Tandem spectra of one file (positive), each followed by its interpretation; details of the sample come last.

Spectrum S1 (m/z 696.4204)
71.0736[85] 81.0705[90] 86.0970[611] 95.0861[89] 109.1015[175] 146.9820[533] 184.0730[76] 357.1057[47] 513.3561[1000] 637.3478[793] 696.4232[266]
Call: Peaks explained: 637.3478 C32H55NaO9P+, 146.9820 C2H5NaO4P+, 109.1015 C8H13+, 95.0861 C7H11+, 86.0970 C5H12N+, 81.0705 C6H9+. Tentative composition C35H64NNaO9P+. It comes off at 11.6 min.

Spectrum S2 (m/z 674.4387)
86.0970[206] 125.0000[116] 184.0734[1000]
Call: Tentative composition C35H65NO9P+. Class: Glycerophospholipids. It comes off at 11.5 min.

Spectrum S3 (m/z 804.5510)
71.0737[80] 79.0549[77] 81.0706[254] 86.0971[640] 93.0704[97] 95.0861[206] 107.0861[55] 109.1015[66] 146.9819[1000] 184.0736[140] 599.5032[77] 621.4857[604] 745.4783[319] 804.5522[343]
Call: Peaks explained: 745.4783 C41H71NaO8P+, 146.9819 C2H5NaO4P+, 95.0861 C7H11+, 93.0704 C7H9+, 86.0971 C5H12N+, 81.0706 C6H9+. A weak lead: PC 36:4, C44H80NO8P, [M+Na]+. It comes off at 11.8 min.

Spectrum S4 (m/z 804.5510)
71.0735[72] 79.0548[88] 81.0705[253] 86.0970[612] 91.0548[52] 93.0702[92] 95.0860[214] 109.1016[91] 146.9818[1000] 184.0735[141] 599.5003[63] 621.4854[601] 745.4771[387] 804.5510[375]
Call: Fragments: 146.9818 C2H5NaO4P+, 109.1016 C8H13+, 95.0860 C7H11+, 93.0702 C7H9+, 86.0970 C5H12N+, 81.0705 C6H9+. A weak lead: PC 36:4, C44H80NO8P, [M+Na]+. It comes off at 11.4 min.

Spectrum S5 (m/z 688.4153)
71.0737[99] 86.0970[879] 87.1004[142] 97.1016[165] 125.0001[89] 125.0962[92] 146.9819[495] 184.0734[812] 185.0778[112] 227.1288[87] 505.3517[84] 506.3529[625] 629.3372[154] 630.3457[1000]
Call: Fragment formulas: 505.3517 C28H50NaO6+, 227.1288 C12H19O4+, 146.9819 C2H5NaO4P+, 125.0962 C8H13O+, 97.1016 C7H13+, 86.0970 C5H12N+. The ion is C33H64NNaO10P+. Class: Glycerophospholipids. It comes off at 11.9 min.

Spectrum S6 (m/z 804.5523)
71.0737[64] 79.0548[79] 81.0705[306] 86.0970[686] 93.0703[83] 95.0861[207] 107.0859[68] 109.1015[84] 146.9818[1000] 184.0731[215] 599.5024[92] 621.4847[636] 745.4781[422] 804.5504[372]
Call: A weak lead: PC 36:4, C44H80NO8P, [M+Na]+. It comes off at 11.1 min.

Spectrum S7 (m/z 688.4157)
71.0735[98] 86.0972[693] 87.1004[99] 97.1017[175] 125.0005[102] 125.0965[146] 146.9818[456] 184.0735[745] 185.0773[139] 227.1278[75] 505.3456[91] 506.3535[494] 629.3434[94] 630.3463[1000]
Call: The ion is C33H64NNaO10P+. Class: Glycerophospholipids. It comes off at 11.9 min.

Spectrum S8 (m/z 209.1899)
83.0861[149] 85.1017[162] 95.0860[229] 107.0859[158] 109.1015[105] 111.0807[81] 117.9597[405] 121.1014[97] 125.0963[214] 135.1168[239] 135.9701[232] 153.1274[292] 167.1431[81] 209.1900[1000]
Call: Precursor loses C3H6 to 167.1431, C4H8 to 153.1274. The ion is C14H25O+. It comes off at 11.1 min.
Chance of each structure for C14H26O2 [M+H-H2O]+: 2,4,7,9-Tetramethyl-5-decyne-4,7-diol, CC(C)CC(C)(O)C#CC(C)(O)CC(C)C, p=0.30 | not listed, p=0.70

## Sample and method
Organism listed for the study: Streptomyces
Instrument: Q Exactive
Data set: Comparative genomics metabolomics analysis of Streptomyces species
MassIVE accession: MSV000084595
